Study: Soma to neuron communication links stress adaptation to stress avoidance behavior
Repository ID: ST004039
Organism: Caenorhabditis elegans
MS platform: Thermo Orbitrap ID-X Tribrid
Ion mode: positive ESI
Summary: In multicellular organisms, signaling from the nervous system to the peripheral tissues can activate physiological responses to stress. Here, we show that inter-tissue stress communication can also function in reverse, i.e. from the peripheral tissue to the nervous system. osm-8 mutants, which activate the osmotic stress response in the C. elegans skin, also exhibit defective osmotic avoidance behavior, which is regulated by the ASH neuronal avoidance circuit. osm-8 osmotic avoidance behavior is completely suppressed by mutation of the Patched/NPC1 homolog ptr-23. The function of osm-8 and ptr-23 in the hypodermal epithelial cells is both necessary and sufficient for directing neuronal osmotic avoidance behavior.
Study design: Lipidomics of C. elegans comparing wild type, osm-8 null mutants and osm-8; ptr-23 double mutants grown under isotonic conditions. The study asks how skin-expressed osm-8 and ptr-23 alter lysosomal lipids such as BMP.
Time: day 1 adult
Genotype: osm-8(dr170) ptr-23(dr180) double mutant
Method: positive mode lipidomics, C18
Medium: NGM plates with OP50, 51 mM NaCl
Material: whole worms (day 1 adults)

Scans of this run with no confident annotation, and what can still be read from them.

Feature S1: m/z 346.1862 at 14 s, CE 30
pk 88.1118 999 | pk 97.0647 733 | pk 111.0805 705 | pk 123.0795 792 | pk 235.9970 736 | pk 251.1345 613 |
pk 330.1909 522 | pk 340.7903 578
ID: Ion formula probably C16H28NO7+. A better scan would help confirm this. Confidence 0.76. The spectrum may be mixed.
Fragment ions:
  97.0647 C6H9O+
  111.0805 C7H11O+
  123.0795 C8H11O+

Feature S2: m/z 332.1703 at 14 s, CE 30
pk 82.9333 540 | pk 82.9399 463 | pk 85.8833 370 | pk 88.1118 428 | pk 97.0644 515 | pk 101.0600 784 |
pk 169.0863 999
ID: Ion formula probably C15H26NO7+. This spectrum alone may not be enough to confirm it. Confidence 0.84. The spectrum may be mixed.
Fragment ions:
  97.0644 C6H9O+
  101.0600 C5H9O2+
  169.0863 C9H13O3+

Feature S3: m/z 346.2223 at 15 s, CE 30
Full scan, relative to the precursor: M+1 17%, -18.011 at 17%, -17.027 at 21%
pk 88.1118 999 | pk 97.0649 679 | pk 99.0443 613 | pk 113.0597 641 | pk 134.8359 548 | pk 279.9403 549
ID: Ion formula probably C17H32NO6+. Confidence 0.75.
Fragment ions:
  88.1118 C5H14N+
  97.0649 C6H9O+
  99.0443 C5H7O2+
  113.0597 C6H9O2+

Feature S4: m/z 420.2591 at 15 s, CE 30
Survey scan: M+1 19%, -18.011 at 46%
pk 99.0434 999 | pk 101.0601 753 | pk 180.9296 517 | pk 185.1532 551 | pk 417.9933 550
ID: Ion formula probably C20H38NO8+. Confidence 0.64.
Fragment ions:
  99.0434 C5H7O2+
  101.0601 C5H9O2+
  185.1532 C11H21O2+

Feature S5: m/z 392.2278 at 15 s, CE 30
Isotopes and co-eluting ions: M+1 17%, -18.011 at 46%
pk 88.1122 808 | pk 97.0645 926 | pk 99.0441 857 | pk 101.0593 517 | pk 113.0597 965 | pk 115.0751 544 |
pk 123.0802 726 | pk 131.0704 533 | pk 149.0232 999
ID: The ion is C18H34NO8+. A better scan would help confirm this. Confidence 0.97.
Fragment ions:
  97.0645 C6H9O+
  99.0441 C5H7O2+
  101.0593 C5H9O2+
  113.0597 C6H9O2+
  115.0751 C6H11O2+
  123.0802 C8H11O+
  131.0704 C6H11O3+
  149.0232 C8H5O3+

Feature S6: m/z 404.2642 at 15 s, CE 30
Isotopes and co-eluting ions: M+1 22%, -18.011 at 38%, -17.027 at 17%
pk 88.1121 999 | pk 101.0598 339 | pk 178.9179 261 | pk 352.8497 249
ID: Ion formula probably C20H38NO7+. A better scan would help confirm this. Confidence 0.88.
Fragment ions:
  88.1121 C5H14N+
  101.0598 C5H9O2+

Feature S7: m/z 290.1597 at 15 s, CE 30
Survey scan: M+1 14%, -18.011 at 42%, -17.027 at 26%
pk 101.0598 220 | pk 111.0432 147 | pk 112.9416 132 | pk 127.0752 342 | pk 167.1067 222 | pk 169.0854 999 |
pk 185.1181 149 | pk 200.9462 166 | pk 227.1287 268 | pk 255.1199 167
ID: C13H24NO6+; most likely C13H20O6 as [M+NH4]+. No structure assigned. Confidence 0.83.
Fragment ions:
  101.0598 C5H9O2+
  111.0432 C6H7O2+
  127.0752 C7H11O2+
  167.1067 C10H15O2+
  169.0854 C9H13O3+

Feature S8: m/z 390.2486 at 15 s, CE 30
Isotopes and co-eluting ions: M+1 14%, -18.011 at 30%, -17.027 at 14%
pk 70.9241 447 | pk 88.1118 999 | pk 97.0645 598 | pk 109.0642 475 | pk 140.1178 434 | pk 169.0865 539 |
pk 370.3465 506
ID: Ion formula probably C19H36NO7+. A better scan would help confirm this. Confidence 0.83.
Fragment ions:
  88.1118 C5H14N+
  97.0645 C6H9O+
  109.0642 C7H9O+
  169.0865 C9H13O3+

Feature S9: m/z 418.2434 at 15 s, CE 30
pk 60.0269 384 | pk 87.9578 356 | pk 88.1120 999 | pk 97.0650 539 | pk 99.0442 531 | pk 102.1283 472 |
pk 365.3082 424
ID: Ion formula probably C20H36NO8+. Another ion of the same compound would help confirm this. Confidence 0.70. The spectrum may be mixed.
Fragment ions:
  88.1120 C5H14N+
  97.0650 C6H9O+
  99.0442 C5H7O2+
  102.1283 C6H16N+

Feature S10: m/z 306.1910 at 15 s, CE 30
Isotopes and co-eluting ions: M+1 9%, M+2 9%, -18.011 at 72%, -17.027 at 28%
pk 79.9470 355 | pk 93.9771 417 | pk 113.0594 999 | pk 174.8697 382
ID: The ion is C14H28NO6+. A better scan would help confirm this. Much of the strong signal is not assigned to this ion.

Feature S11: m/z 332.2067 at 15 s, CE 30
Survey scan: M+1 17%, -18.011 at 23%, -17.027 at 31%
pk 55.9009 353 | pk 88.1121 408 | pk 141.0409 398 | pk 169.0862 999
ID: Ion formula probably C16H30NO6+. A better scan would help confirm this. Confidence 0.89.
Fragment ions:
  88.1121 C5H14N+
  141.0409 C6H7NO3+•
  169.0862 C9H13O3+

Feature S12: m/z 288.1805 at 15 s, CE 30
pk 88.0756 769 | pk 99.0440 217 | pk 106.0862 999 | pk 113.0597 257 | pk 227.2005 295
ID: The ion is C14H26NO5+. A better scan would help confirm this. Confidence 0.95. The spectrum may be mixed.
Fragment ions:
  88.0756 C4H10NO+
  99.0440 C5H7O2+
  106.0862 C4H12NO2+
  113.0597 C6H9O2+

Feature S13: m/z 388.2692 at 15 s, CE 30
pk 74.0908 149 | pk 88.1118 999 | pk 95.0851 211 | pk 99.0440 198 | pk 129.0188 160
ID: Ion formula probably C20H38NO6+. A better scan would help confirm this. Confidence 0.82. The spectrum may be mixed.
Possible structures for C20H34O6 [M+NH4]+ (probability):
  0.10 TXB2, CCCCCC(O)C=CC1OC(O)CC(O)C1CC=CCCCC(=O)O
  0.90 other
Fragment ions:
  88.1118 C5H14N+
  95.0851 C7H11+
  99.0440 C5H7O2+
  129.0188 C5H5O4+

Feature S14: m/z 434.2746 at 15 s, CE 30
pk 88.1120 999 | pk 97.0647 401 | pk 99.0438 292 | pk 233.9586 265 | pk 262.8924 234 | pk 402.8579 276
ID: Ion formula probably C21H40NO8+. A better scan would help confirm this. Confidence 0.83. The spectrum may be mixed.
Fragment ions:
  88.1120 C5H14N+
  97.0647 C6H9O+
  99.0438 C5H7O2+

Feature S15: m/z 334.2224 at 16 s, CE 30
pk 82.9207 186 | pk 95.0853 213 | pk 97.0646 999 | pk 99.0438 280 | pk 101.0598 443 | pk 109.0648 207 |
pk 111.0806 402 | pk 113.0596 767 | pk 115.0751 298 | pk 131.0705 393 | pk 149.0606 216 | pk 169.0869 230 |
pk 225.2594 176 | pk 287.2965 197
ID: C16H32NO6+; most likely C16H28O6 as [M+NH4]+. No structure assigned. Confidence 0.75. The spectrum may be mixed.
Fragment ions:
  95.0853 C7H11+
  97.0646 C6H9O+
  99.0438 C5H7O2+
  101.0598 C5H9O2+
  109.0648 C7H9O+
  111.0806 C7H11O+
  113.0596 C6H9O2+
  115.0751 C6H11O2+
  131.0705 C6H11O3+

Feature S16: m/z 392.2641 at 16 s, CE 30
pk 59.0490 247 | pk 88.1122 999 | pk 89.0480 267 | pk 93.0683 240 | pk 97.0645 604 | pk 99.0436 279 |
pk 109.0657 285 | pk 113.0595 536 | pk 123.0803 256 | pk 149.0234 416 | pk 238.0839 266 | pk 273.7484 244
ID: Ion formula probably C19H38NO7+. Confidence 0.61. The spectrum may be mixed.
Fragment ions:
  59.0490 C3H7O+
  88.1122 C5H14N+
  97.0645 C6H9O+
  99.0436 C5H7O2+
  113.0595 C6H9O2+
  123.0803 C8H11O+
  149.0234 C8H5O3+

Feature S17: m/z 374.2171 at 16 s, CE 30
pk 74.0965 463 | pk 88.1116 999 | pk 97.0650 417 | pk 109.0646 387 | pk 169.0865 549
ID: The ion is C18H32NO7+. A better scan would help confirm this. Confidence 0.91. The spectrum may be mixed.
Fragment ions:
  97.0650 C6H9O+
  109.0646 C7H9O+
  169.0865 C9H13O3+

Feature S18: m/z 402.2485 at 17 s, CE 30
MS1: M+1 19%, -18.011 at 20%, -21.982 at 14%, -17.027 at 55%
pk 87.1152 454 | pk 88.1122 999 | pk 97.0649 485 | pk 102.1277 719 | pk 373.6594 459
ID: Ion formula probably C20H36NO7+. Another ion of the same compound would help confirm this. Confidence 0.82.
Fragment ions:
  88.1122 C5H14N+
  97.0649 C6H9O+
  102.1277 C6H16N+

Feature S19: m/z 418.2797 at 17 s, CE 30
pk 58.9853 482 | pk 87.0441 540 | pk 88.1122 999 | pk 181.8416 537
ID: Ion formula probably C21H40NO7+. A better scan would help confirm this. Confidence 0.87. The spectrum may be mixed.
Fragment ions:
  87.0441 C4H7O2+
  88.1122 C5H14N+

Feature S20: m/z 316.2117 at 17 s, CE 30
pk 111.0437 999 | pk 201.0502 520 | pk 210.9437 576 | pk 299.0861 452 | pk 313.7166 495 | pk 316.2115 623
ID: The ion is C16H30NO5+. A better scan would help confirm this. Much of the strong signal is not assigned to this ion. The spectrum may be mixed.

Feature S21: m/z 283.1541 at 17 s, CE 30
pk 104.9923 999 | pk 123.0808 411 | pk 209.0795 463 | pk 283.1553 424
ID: Ion formula probably C15H23O5+. Another ion of the same compound would help confirm this. The spectrum may be mixed.

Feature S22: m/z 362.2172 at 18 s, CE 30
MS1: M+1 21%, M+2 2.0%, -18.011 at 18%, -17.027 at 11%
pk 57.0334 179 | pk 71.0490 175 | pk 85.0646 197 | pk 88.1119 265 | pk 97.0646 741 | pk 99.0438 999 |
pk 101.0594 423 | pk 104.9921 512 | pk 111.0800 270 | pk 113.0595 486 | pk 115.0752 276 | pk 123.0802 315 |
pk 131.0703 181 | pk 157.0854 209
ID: Ion formula probably C17H32NO7+. Confidence 0.59.
Fragment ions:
  57.0334 C3H5O+
  71.0490 C4H7O+
  85.0646 C5H9O+
  97.0646 C6H9O+
  99.0438 C5H7O2+
  101.0594 C5H9O2+
  111.0800 C7H11O+
  113.0595 C6H9O2+
  115.0752 C6H11O2+
  123.0802 C8H11O+
  131.0703 C6H11O3+
  157.0854 C8H13O3+

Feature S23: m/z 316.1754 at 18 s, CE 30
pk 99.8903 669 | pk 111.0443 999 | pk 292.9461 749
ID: Ion formula probably C15H26NO6+. The spectrum may be mixed.

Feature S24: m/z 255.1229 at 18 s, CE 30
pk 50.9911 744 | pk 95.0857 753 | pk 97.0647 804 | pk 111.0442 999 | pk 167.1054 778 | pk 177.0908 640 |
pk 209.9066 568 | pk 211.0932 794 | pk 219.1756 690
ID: Ion formula probably C13H19O5+. A better scan would help confirm this. Confidence 0.90. The spectrum may be mixed.
Possible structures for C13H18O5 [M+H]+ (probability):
  0.28 CC(=O)C(CC(=O)O)C1=C(O)CC(C)(C)CC1=O
  0.72 other
Fragment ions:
  95.0857 C7H11+
  97.0647 C6H9O+
  111.0442 C6H7O2+
  167.1054 C10H15O2+
  177.0908 C11H13O2+

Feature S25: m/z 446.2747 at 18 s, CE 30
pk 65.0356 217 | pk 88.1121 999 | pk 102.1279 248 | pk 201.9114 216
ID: Ion formula probably C22H40NO8+. A better scan would help confirm this. Confidence 0.79. The spectrum may be mixed.
Fragment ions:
  88.1121 C5H14N+
  102.1279 C6H16N+

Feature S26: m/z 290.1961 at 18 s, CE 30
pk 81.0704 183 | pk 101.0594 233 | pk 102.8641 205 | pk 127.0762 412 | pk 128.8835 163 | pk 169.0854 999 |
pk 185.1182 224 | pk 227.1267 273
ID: Ion formula probably C14H28NO5+. This spectrum alone may not be enough to confirm it. Much of the strong signal is not assigned to this ion. The spectrum may be mixed.

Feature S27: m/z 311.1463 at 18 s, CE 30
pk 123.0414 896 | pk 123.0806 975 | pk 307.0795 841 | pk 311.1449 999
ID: Ion formula probably C14H24NaO6+. Another ion of the same compound would help confirm this. Confidence 0.85. The spectrum may be mixed.
Fragment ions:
  123.0414 C5H8NaO2+
  123.0806 C8H11O+
  311.1449 C14H24NaO6+ (precursor)

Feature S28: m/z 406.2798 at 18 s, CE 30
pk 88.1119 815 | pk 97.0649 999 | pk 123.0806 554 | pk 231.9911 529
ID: Ion formula probably C20H40NO7+. A better scan would help confirm this. Confidence 0.72. The spectrum may be mixed.
Fragment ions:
  88.1119 C5H14N+
  97.0649 C6H9O+
  123.0806 C8H11O+

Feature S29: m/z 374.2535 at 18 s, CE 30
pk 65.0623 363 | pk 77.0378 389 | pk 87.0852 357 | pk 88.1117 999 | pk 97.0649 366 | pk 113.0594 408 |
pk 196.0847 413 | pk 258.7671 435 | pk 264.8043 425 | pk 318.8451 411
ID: Ion formula probably C19H36NO6+. A better scan would help confirm this. Much of the strong signal is not assigned to this ion. The spectrum may be mixed.
